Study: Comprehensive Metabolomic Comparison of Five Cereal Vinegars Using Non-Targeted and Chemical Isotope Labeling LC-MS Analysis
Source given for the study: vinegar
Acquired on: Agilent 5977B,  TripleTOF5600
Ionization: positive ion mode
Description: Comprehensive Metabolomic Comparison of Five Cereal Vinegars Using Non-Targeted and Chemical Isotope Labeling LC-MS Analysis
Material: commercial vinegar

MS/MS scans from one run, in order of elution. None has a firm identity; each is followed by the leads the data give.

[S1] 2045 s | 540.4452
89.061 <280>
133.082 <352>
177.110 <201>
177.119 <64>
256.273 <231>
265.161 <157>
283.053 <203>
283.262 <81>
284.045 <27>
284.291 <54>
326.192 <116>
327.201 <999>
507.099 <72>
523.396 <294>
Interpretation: C28H62NO8+; most likely C28H58O8 as [M+NH4]+. No structure assigned.

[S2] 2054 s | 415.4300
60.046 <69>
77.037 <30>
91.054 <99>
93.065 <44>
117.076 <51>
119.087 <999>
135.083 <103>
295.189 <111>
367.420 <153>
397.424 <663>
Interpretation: Tentative composition C26H56NO2+. The selected precursor is its M+1 isotope peak.

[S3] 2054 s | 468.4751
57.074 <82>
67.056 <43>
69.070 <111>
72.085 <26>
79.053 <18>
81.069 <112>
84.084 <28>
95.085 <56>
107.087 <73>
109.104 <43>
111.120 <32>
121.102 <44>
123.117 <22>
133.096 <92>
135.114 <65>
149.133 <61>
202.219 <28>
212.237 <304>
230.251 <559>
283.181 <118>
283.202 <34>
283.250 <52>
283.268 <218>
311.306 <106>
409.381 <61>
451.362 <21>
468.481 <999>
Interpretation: Tentative composition C30H62NO2+.

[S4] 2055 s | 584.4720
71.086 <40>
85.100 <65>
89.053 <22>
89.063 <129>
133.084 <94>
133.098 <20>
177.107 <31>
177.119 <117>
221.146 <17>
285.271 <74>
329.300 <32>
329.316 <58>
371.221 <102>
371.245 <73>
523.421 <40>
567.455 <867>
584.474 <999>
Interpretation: Composition C30H66NO9+; not identified further. This scan alone may not settle the call. Some main peaks are unassigned, so the spectrum may be mixed.

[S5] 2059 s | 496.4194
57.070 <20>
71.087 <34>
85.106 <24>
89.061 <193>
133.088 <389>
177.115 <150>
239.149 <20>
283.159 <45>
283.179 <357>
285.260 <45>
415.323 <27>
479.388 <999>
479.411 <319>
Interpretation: Tentative composition C26H58NO7+. The call may need more than this one scan.

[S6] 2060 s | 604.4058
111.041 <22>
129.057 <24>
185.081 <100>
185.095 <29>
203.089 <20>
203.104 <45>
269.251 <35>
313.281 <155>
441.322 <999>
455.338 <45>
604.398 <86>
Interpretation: Tentative composition C31H58NO10+.
Peak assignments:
185.081 = C9H13O4+
441.322 = C25H45O6+ (loss of C6H13NO4)
455.338 = C26H47O6+ (loss of C5H11NO4)

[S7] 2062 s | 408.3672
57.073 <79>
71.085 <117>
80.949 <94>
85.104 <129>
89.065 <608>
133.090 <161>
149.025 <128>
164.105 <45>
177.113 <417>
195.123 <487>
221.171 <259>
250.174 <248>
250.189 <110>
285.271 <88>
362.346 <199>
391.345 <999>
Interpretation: Tentative composition C22H50NO5+. The call may need more than this one scan.

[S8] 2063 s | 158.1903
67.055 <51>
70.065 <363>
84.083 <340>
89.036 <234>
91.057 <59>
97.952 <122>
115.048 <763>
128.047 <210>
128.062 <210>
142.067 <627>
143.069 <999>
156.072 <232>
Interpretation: Tentative composition C10H24N+. Some main peaks are unassigned, so the spectrum may be mixed.

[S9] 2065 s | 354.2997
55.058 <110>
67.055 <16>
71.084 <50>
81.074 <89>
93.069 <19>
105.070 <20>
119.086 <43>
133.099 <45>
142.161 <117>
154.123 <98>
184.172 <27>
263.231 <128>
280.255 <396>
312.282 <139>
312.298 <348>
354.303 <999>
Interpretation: Composition C21H40NO3+; not identified further. This scan alone may not settle the call. Some main peaks are unassigned, so the spectrum may be mixed.

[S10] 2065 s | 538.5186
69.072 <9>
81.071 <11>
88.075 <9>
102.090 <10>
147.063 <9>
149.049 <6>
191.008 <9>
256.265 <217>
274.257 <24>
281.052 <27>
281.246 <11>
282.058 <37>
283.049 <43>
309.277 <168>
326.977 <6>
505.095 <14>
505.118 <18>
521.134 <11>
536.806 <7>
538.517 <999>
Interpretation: Composition C34H68NO3+; not identified further. This scan alone may not settle the call.
Structure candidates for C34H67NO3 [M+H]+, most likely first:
CCCCCCCCC=CCCCCCCCC(=O)OCCN(CCO)CCCCCCCCCCCC (in silico), p=0.11
not listed, p=0.89
Peak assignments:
81.071 = C6H9+
88.075 = C4H10NO+
102.090 = C5H12NO+
256.265 = C16H34NO+
281.246 = C18H33O2+
309.277 = C20H37O2+
538.517 = C34H68NO3+ precursor

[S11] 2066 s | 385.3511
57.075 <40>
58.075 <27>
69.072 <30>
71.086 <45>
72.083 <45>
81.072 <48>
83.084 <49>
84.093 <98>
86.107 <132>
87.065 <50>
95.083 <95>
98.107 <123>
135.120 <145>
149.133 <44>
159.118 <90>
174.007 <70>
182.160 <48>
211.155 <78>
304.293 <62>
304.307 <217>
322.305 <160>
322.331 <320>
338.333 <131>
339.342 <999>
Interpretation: Tentative composition C23H46NO3+. The selected precursor is its M+1 isotope peak.

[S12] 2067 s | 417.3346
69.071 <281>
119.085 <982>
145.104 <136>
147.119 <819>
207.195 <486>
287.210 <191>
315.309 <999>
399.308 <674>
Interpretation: Tentative composition C27H45O3+.

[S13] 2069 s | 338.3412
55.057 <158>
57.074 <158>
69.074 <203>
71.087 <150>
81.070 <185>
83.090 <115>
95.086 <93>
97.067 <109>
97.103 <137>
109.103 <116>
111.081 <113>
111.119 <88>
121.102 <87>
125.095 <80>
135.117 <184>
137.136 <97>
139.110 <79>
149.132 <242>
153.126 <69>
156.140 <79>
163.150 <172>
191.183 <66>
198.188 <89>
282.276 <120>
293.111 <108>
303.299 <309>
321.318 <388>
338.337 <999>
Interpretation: By mass alone: 135.117 C10H15+, 121.102 C9H13+, 111.081 C7H11O+, 95.086 C7H11+, 81.070 C6H9+.

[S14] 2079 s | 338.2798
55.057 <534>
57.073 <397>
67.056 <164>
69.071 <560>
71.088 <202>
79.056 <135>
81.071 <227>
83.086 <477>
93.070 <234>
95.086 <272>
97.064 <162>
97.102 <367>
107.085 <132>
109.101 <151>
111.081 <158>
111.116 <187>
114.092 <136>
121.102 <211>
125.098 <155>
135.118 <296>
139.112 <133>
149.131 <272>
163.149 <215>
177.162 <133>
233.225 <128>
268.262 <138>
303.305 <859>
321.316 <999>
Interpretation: By mass alone: 163.149 C12H19+, 135.118 C10H15+, 121.102 C9H13+, 111.116 C8H15+, 111.081 C7H11O+, 109.101 C8H13+, 97.102 C7H13+, 95.086 C7H11+, 93.070 C7H9+, 83.086 C6H11+, 79.056 C6H7+.

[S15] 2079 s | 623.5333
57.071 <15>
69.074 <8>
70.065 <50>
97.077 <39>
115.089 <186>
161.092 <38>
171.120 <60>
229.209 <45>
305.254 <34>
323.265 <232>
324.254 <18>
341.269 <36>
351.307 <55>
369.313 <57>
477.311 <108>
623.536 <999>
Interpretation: Tentative composition C37H71N2O5+.

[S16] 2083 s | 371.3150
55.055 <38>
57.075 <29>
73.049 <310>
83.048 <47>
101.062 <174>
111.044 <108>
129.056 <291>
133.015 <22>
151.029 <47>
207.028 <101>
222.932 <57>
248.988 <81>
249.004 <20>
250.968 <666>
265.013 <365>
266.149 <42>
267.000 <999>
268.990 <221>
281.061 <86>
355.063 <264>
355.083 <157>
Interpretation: Likely siloxane background ion.

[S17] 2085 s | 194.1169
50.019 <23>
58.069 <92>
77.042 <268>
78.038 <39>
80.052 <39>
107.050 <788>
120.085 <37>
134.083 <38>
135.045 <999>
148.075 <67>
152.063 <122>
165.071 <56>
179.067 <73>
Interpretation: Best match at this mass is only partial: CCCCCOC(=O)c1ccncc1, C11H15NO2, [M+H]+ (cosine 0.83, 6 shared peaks). Formula candidates: C11H16NO2+, score 0.57. If right, neutral C11H15NO2, [M+H]+. Assuming C11H16NO2+: fragments: 148.075 C9H10NO+, 135.045 C8H7O2+, 107.050 C7H7O+. Losses from the precursor: C3H9N to 135.045.

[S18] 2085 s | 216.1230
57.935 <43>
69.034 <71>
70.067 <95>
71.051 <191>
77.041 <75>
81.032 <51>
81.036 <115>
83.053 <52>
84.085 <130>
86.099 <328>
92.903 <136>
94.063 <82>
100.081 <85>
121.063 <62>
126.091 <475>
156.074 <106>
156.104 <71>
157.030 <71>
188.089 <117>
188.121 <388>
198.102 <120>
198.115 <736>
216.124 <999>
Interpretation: Tentative composition C10H18NO4+.

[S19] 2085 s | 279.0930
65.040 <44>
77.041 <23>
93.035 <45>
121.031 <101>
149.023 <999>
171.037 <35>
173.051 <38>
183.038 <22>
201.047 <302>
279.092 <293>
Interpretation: Composition C18H16OP+; not identified further. Some main peaks are unassigned, so the spectrum may be mixed.
